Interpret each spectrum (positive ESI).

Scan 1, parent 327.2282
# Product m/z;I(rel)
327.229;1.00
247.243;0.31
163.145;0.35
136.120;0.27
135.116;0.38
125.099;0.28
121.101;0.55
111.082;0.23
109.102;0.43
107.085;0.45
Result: Tentative composition C20H32NaO2+. This scan alone may not settle the call. Observed at 12.5 min.

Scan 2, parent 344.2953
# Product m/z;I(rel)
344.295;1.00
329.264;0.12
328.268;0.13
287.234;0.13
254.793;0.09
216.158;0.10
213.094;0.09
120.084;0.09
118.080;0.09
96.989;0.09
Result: Tentative composition C23H38NO+. This scan alone may not settle the call. Observed at 13.8 min.

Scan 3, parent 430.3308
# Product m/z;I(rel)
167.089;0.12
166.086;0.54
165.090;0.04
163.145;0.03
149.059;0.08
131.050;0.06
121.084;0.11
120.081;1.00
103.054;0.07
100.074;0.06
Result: A weak lead: FA 18:1 amide of phenylalanine, C27H43NO3, [M+H]+. Observed at 12.4 min.
Peak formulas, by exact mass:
100.074: C5H10NO+
103.054: C8H7+
120.081: C8H10N+
131.050: C9H7O+
149.059: C9H9O2+
166.086: C9H12NO2+

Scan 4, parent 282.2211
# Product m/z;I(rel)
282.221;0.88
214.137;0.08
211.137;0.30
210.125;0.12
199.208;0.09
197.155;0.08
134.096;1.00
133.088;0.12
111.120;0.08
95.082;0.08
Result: Tentative composition C20H28N+. Observed at 12.2 min.
Peak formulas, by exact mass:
134.096: C9H12N+
282.221: precursor
Ranked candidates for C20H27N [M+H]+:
DBDPA, CC(C)(C)c1ccc(Nc2ccc(C(C)(C)C)cc2)cc1 47%
N-phenyl-4-(2,4,4-trimethylpentan-2-yl)aniline, CC(C)(C)CC(C)(C)c1ccc(Nc2ccccc2)cc1 5%
other 48%

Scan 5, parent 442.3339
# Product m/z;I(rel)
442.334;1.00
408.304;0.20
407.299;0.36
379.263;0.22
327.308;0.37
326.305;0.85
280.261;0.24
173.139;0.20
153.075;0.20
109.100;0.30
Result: Not annotated. Observed at 12.0 min.

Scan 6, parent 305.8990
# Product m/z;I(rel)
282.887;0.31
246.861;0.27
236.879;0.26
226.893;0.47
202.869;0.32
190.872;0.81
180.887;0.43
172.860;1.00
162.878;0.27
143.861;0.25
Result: Tentative composition C4H7Cl2KNO6S+. This ion alone may not settle the call. Observed at 16.5 min.

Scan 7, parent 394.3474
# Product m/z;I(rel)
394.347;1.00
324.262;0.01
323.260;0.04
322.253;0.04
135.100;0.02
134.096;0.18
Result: [M+H]+ of C28H43N, probably DODPA, CC(C)(C)CC(C)(C)c1ccc(Nc2ccc(C(C)(C)CC(C)(C)C)cc2)cc1. Class: Benzene and substituted derivatives. Observed at 14.1 min.
Peak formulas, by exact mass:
134.096: C9H12N+
322.253: C23H32N+ (piece *C(C)(C)c1ccc(Nc2ccc(C(C)(C)CC(C)(C)C)cc2)cc1)
394.347: precursor
Ranked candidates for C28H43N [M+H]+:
DODPA, CC(C)(C)CC(C)(C)c1ccc(Nc2ccc(C(C)(C)CC(C)(C)C)cc2)cc1 71%
CCCCCC(C)(C)c1ccc(Nc2ccc(C(C)(C)CCCCC)cc2)cc1 12%
CCC(C)(C)C(C)(C)c1ccc(Nc2ccc(C(C)(C)C(C)(C)CC)cc2)cc1 4%
other 13%

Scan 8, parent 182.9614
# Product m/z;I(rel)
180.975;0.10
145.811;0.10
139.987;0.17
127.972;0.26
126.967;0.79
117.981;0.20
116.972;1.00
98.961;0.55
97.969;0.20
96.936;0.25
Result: Likely inorganic or metal-containing ion. Observed at 16.3 min.

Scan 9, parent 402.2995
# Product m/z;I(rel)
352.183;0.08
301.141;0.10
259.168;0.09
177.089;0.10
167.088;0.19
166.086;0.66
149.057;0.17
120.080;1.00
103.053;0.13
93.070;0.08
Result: A weak lead: FA 16:1 amide of phenylalanine, C25H39NO3, [M+H]+. Observed at 11.4 min.
Peak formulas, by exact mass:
93.070: C7H9+
103.053: C8H7+
120.080: C8H10N+
166.086: C9H12NO2+
177.089: C11H13O2+
259.168: C17H23O2+

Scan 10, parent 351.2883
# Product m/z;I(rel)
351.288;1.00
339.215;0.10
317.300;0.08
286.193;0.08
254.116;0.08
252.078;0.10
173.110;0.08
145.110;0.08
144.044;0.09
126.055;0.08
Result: Composition C20H40NaO3+; not identified further. This ion alone may not settle the call. Observed at 12.4 min.

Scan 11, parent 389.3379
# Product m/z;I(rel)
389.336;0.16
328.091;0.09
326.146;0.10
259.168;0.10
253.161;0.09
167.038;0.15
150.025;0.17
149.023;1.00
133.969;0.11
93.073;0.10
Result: Not annotated. Observed at 13.6 min.

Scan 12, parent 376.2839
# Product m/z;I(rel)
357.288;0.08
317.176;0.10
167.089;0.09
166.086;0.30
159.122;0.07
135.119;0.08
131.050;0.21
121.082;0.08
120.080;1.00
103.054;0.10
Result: C23H38NO3+; most likely C23H37NO3 as [M+H]+. No structure assigned. Class: Carboxylic acids and derivatives. Observed at 11.2 min.
Peak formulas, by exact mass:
103.054: C8H7+
120.080: C8H10N+
131.050: C9H7O+
166.086: C9H12NO2+
Ranked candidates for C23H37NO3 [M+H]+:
N-Tetradecanoylphenylalanine, CCCCCCCCCCCCCC(=O)NC(Cc1ccccc1)C(=O)O 30%
other 70%

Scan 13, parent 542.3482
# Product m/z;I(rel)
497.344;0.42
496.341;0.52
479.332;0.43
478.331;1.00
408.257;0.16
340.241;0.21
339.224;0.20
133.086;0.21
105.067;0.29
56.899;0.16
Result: Losses from the precursor: CH2O2 to 496.341, CH2O2 + H2O to 478.331. Observed at 12.0 min.

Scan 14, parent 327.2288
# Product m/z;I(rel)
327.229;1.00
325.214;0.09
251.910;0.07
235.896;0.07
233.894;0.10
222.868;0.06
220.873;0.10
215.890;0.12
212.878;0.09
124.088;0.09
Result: Tentative composition C20H32NaO2+. This ion alone may not settle the call. Observed at 13.9 min.

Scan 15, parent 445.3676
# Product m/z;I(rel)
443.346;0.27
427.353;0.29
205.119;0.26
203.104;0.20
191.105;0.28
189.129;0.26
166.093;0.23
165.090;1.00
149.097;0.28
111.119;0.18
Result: Tentative composition C29H49O3+. Observed at 12.1 min.

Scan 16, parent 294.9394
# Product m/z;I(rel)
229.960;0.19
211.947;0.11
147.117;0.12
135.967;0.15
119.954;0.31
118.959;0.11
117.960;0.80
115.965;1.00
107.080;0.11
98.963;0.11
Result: No confident match or formula. Observed at 15.6 min.

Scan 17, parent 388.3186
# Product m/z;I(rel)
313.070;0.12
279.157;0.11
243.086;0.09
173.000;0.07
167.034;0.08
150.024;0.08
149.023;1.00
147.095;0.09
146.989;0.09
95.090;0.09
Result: Tentative composition C25H42NO2+. This scan alone may not settle the call. Much of the strong signal is not assigned to this ion. Observed at 13.5 min.

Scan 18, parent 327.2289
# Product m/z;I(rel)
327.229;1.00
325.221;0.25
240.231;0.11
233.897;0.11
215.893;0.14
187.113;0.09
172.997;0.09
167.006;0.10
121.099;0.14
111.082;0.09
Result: Tentative composition C20H32NaO2+. This scan alone may not settle the call. Observed at 12.8 min.

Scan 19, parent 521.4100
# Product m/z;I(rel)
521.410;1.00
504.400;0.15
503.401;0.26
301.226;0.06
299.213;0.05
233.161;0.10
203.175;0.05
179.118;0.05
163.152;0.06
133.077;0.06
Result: Losses from the precursor: H2O to 503.401. Observed at 12.7 min.

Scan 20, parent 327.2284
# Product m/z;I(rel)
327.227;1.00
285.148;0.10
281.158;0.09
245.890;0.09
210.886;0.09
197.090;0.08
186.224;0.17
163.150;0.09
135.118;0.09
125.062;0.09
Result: Tentative composition C20H32NaO2+. This scan alone may not settle the call. Observed at 12.8 min.

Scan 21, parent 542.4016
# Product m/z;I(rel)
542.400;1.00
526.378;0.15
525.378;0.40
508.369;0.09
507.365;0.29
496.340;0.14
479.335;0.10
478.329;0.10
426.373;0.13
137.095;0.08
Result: Losses from the precursor: H2O + NH3 to 507.365. Observed at 12.1 min.

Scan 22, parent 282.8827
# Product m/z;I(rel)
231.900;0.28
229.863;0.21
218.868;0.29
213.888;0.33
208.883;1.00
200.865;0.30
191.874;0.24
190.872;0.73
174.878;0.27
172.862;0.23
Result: Likely inorganic or metal-containing ion. This scan alone may not settle the call. Observed at 16.5 min.

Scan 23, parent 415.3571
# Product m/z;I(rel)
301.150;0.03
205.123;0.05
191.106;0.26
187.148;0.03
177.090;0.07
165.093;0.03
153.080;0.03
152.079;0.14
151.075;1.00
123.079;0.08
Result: Tentative composition C28H47O2+. Class: Prenol lipids. Observed at 12.7 min.
Peak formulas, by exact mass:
123.079: C8H11O+
151.075: C9H11O2+
177.090: C11H13O2+
191.106: C12H15O2+
205.123: C13H17O2+
Ranked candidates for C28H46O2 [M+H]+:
CC(C)=CCCC(C)CCCC(C)CCCC1(C)CCc2cc(O)c(C)c(C)c2O1 28%
CC(C)=CCCC(C)CCCC(C)CCCC1(C)CCc2c(C)c(O)cc(C)c2O1 13%
other 59%

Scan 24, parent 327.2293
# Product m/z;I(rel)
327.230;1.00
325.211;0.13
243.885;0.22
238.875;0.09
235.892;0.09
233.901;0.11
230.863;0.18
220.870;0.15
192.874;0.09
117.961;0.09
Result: Tentative composition C22H31O2+. This scan alone may not settle the call. Observed at 14.4 min.

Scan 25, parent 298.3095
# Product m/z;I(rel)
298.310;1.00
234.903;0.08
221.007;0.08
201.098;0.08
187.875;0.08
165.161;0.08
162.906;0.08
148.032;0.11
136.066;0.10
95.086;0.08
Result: Tentative composition C19H40NO+. Observed at 12.8 min.

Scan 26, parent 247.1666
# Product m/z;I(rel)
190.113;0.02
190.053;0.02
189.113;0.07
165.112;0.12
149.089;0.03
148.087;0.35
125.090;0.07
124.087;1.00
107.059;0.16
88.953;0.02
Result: Tentative composition C12H19N6+. Observed at 16.2 min.
Peak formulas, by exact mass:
107.059: C6H7N2+
124.087: C6H10N3+
148.087: C8H10N3+ (loss of C4H9N3)
165.112: C8H13N4+ (loss of C4H6N2)
189.113: C10H13N4+ (loss of C2H6N2)

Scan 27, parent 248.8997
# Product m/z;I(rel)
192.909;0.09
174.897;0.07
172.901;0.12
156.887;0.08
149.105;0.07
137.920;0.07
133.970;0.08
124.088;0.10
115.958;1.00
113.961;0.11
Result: Likely inorganic or metal-containing ion. This scan alone may not settle the call. Observed at 16.7 min.

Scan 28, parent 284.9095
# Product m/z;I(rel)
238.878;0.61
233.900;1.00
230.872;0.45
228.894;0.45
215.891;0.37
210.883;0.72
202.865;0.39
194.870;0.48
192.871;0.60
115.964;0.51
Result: Likely inorganic or metal-containing ion. This scan alone may not settle the call. Observed at 15.1 min.

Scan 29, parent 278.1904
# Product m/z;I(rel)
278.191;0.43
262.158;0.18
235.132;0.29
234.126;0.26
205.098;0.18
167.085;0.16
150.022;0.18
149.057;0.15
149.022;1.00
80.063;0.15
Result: Tentative composition C20H24N+. This scan alone may not settle the call. Much of the strong signal is not assigned to this ion. Observed at 13.7 min.

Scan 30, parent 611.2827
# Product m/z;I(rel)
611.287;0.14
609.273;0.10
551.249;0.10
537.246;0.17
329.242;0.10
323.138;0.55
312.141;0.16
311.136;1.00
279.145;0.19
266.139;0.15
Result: Tentative composition C33H40N4NaO6+. Observed at 13.3 min.
Peak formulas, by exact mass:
266.139: C14H20NO4+
551.249: C32H36N2NaO5+ (loss of CH4N2O)
611.287: precursor

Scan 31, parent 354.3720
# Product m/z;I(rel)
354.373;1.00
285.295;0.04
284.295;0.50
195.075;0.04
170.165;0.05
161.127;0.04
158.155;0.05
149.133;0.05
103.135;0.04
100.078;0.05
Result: C23H48NO+; most likely C23H47NO as [M+H]+. No structure assigned. Observed at 13.8 min.
Peak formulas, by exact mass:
149.133: C11H17+
284.295: C18H38NO+ (loss of C5H10)
354.373: precursor

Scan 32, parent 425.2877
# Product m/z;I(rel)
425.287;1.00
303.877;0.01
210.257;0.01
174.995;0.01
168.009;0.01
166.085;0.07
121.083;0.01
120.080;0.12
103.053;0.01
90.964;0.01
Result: Fragments with one fitting formula: 120.080 C8H10N+. Commonly read as 120.080 (phenylalanine immonium), though other structures fit. Observed at 11.9 min.

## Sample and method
The study covers: Homo sapiens, Rattus norvegicus
Acquired on: maXis
Preparation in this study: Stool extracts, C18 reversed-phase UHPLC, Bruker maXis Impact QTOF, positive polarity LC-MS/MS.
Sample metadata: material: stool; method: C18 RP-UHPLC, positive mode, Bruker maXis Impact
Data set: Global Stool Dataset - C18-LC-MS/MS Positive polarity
